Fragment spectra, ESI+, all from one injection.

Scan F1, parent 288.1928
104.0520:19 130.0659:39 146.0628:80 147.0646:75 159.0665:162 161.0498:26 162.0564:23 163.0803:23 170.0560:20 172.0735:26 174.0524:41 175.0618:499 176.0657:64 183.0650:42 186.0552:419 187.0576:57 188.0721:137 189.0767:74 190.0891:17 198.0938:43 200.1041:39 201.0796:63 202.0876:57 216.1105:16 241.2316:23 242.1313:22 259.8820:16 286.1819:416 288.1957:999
Ion formula C18H26NO2+; adduct and structure open. RT 8.4 min.

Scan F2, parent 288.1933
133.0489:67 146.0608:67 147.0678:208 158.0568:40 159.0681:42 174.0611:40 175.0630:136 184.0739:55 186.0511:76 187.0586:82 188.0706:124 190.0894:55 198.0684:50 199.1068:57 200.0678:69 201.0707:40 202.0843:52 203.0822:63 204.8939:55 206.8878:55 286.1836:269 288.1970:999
Tentative composition C18H26NO2+. RT 8.6 min.

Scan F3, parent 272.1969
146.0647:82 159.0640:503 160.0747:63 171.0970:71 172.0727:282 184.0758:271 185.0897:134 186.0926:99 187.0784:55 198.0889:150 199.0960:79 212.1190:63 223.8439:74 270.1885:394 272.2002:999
Probably not a sample metabolite as such: magnesium adduct ion, MgC13H27N3Na+. This scan alone may not settle the call. (p = 0.54). RT 8.3 min.

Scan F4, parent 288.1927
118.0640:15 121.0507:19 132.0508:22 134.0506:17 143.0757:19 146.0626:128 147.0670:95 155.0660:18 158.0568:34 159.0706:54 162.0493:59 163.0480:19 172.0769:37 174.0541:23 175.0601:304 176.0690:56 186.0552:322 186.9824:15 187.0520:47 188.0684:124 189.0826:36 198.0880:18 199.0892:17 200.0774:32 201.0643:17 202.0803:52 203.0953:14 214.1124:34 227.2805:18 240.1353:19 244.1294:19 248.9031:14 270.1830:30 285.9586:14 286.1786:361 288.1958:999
Tentative composition C18H26NO2+. RT 8.5 min.

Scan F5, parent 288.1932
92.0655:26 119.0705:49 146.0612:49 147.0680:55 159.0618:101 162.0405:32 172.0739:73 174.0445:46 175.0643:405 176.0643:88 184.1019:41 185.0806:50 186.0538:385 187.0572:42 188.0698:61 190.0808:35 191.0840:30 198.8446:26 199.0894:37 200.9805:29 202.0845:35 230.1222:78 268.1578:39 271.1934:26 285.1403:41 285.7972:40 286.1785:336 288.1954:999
Ion formula C18H26NO2+; adduct and structure open. RT 8.3 min.

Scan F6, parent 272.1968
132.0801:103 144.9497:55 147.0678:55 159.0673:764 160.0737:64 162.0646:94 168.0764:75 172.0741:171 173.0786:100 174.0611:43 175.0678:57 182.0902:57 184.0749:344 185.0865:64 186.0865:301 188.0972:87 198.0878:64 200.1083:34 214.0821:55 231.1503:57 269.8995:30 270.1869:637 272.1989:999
Probably not a sample metabolite as such: magnesium adduct ion, MgC13H27N3Na+. This scan alone may not settle the call. (p = 0.52). RT 8.4 min.

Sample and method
Sample origin: Pseudomonas aeruginosa
MS platform: microTOF LC
Sample: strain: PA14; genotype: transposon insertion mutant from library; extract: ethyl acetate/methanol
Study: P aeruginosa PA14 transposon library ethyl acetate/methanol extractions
